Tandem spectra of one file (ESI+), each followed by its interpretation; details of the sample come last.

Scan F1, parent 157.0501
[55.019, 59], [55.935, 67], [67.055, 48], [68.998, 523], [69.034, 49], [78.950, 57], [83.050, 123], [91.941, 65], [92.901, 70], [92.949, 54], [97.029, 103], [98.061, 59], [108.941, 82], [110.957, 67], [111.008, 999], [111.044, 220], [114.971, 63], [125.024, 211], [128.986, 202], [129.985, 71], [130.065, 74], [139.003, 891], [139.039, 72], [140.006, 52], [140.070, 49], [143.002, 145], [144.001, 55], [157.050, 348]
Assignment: Ion C7H9O4+, likely [M+H]+ of C7H8O4; structure open. (p = 0.75) The spectrum may be mixed. tR 2.2 min. CE 40.
Annotated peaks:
157.050: precursor
139.039: C7H7O3+
125.024: C6H5O3+
111.044: C6H7O2+
111.008: C5H3O3+
97.029: C5H5O2+
83.050: C5H7O+
69.034: C4H5O+
68.998: C3HO2+
67.055: C5H7+
55.019: C3H3O+

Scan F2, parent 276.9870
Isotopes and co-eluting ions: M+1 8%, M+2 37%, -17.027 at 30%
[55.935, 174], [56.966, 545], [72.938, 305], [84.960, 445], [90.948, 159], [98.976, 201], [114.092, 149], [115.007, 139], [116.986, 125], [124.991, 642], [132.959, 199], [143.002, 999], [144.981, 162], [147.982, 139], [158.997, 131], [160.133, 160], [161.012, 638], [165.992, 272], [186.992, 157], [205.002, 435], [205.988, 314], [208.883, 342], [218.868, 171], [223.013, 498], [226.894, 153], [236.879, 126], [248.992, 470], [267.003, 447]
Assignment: Likely calcium adduct ion: CaC7H9O9+. (p = 0.80). tR 2.3 min. CE 40.

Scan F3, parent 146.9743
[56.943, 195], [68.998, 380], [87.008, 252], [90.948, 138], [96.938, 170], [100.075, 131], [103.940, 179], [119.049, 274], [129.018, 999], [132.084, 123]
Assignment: Reads as inorganic or metal-containing ion. A better scan would help confirm this. (p = 0.78) The spectrum may be mixed. tR 2.3 min. CE 40.

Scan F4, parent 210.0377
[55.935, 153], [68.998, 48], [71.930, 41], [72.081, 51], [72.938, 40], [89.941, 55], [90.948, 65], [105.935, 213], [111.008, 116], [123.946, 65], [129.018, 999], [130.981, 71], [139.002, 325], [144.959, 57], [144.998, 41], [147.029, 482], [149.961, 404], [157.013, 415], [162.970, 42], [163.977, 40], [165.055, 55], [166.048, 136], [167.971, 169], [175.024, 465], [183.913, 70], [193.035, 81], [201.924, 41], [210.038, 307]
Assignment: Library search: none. Candidate ion formulas, none certain: C7H9NNaO5+ 0.34. Low-mass fragments fit 111.008 C5H3O3+. The spectrum may be mixed. tR 2.3 min. CE 40.

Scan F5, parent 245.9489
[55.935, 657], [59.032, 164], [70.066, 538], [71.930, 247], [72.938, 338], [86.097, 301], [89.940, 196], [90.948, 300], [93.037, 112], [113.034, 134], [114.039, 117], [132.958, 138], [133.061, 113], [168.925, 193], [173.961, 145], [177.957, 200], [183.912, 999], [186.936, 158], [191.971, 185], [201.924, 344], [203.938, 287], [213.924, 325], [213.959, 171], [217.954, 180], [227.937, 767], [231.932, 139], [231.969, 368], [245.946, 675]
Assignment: Reads as inorganic or metal-containing ion. (p = 0.80) The spectrum may be mixed. tR 2.3 min. CE 40.

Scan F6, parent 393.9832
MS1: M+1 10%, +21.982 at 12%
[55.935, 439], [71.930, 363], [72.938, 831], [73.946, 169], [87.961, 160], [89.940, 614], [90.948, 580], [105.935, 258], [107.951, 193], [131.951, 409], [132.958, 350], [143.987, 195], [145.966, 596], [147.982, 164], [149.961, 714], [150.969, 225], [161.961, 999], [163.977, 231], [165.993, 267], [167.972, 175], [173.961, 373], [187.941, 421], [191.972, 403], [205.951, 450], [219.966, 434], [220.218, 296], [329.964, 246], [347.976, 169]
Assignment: Reads as inorganic or metal-containing ion. (p = 0.80). tR 2.3 min. CE 40.

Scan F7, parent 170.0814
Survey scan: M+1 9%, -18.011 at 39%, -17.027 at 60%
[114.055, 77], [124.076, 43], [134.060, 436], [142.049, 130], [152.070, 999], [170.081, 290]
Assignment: Likely pyridoxine, Cc1ncc(CO)c(CO)c1O (C8H11NO3, [M+H]+). (p = 0.88). tR 2.3 min. CE 40.
Structure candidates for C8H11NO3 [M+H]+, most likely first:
pyridoxine, Cc1ncc(CO)c(CO)c1O (88%)
not listed (12%)
Annotated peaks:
170.081: precursor
152.070: C8H10NO2+
134.060: C8H8NO+
124.076: C7H10NO+
114.055: C5H8NO2+

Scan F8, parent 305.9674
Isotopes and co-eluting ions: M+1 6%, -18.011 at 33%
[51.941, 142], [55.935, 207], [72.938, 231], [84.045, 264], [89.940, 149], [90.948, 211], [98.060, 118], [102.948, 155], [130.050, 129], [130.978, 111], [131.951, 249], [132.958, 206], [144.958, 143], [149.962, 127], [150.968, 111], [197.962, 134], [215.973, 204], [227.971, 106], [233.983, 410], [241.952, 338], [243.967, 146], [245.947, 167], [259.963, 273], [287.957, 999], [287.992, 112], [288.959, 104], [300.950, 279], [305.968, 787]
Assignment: Reads as inorganic or metal-containing ion. (p = 0.80). tR 2.3 min. CE 40.

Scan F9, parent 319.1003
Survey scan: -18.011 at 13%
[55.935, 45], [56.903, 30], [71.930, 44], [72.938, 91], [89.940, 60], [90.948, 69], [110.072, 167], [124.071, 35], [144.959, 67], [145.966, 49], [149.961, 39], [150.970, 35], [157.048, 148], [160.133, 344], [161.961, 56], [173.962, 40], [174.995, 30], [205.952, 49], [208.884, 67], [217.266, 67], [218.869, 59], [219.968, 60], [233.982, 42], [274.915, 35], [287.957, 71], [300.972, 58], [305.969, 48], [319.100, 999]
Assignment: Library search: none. No confident formula. Neutral losses: C6H10O5 to 157.048. Low-mass fragments fit 110.072 C5H8N3+. Commonly read as 110.072 (histidine immonium), though other structures fit. tR 2.3 min. CE 40.

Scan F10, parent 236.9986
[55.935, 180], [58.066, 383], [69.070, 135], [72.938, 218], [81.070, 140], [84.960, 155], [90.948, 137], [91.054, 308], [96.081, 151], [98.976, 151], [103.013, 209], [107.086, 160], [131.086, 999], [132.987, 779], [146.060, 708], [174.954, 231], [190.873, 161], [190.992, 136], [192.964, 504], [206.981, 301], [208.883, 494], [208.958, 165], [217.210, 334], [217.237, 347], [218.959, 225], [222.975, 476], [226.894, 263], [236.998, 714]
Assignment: Reads as inorganic or metal-containing ion. (p = 0.80) The spectrum may be mixed. tR 2.3 min. CE 40.

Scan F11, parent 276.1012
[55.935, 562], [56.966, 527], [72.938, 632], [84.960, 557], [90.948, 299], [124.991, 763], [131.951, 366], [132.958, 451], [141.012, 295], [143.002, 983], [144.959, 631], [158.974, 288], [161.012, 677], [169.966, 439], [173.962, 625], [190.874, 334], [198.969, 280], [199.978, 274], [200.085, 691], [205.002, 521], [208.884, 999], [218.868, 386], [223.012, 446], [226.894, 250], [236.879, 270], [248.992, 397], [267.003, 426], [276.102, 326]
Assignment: Likely iron adduct ion: FeC12H23NONa+. A better scan would help confirm this. (p = 0.90) The spectrum may be mixed. tR 2.3 min. CE 40.

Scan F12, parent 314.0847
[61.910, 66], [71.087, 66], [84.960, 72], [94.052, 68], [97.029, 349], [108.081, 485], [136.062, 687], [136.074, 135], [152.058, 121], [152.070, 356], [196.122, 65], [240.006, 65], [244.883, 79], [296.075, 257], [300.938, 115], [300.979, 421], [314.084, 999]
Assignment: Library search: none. No confident formula. Neutral losses: H2O to 296.075. Low-mass fragments fit 108.081 C7H10N+, 97.029 C5H5O2+. The spectrum may be mixed. tR 2.3 min. CE 40.

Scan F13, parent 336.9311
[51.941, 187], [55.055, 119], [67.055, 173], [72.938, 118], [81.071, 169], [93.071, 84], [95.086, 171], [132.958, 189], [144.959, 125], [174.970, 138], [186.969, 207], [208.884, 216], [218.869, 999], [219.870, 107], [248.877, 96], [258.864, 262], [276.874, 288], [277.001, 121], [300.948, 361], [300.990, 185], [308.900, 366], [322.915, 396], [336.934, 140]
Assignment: Reads as inorganic or metal-containing ion. (p = 0.80) The spectrum may be mixed. tR 2.3 min. CE 40.

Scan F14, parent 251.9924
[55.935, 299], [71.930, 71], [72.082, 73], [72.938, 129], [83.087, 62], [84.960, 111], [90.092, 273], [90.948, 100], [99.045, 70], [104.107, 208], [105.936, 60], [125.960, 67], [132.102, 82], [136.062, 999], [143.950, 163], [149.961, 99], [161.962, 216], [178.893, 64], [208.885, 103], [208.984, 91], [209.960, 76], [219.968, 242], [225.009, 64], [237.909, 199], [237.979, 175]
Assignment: Reads as inorganic or metal-containing ion. (p = 0.80) The spectrum may be mixed. tR 2.3 min. CE 40.

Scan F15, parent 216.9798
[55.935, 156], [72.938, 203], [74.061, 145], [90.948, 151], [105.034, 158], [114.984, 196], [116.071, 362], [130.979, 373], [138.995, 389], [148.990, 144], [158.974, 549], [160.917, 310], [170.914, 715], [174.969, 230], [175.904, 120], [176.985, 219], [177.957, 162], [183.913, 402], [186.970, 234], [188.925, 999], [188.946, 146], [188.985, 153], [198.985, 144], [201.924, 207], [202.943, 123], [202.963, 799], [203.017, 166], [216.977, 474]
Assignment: Reads as inorganic or metal-containing ion. (p = 0.80) The spectrum may be mixed. tR 2.3 min. CE 40.

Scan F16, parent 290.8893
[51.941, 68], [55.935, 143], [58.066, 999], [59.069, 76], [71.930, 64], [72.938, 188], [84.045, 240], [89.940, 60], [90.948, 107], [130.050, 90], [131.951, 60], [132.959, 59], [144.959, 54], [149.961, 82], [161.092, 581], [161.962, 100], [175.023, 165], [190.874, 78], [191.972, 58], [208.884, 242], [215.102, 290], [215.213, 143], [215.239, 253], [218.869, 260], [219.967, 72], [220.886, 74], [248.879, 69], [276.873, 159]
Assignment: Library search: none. No confident formula. Low-mass fragments fit 84.045 C4H6NO+, 58.066 C3H8N+. Commonly read as 84.045 (glutamate or glutamine fragment), though other structures fit. The spectrum may be mixed. tR 2.3 min. CE 40.

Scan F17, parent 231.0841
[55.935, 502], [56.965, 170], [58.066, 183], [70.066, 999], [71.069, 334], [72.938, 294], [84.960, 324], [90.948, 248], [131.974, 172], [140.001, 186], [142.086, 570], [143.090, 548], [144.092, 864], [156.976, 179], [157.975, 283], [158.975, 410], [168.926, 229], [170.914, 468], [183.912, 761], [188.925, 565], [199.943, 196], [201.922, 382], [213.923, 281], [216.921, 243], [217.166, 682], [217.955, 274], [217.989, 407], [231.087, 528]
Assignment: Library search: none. No confident formula. Low-mass fragments fit 70.066 C4H8N+, 58.066 C3H8N+. Commonly read as 70.066 (proline immonium), though other structures fit. The spectrum may be mixed. tR 2.3 min. CE 40.

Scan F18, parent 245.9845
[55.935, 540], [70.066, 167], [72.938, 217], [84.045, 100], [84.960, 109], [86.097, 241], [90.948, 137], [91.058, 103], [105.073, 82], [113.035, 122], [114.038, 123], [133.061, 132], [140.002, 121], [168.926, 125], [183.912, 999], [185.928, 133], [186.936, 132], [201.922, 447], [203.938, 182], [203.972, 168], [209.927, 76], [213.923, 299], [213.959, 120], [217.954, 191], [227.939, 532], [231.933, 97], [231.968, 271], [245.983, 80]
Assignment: Reads as inorganic or metal-containing ion. (p = 0.80) The spectrum may be mixed. tR 2.3 min. CE 40.

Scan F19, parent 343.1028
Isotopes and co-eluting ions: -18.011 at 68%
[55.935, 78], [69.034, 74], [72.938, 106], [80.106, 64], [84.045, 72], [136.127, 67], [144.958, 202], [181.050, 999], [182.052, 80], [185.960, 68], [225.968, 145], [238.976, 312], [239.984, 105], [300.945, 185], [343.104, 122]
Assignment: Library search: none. No confident formula. Neutral losses: C6H10O5 to 181.050. Low-mass fragments fit 84.045 C4H6NO+, 69.034 C4H5O+. tR 2.3 min. CE 40.

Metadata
Organism or sample type: Triticum aestivum
Mass spectrometer: Thermo Q Exactive HF-X Orbitrap
Material: grain
Extract: 80% methanol
Strain: Zhengmai 7698
Method: positive polarity, C18
Sample metadata: sample source: wheat grains; chromatography: Reversed phase; Thermo Hypersil GOLD C18 (100 x 2.1mm, 1.9um)
Data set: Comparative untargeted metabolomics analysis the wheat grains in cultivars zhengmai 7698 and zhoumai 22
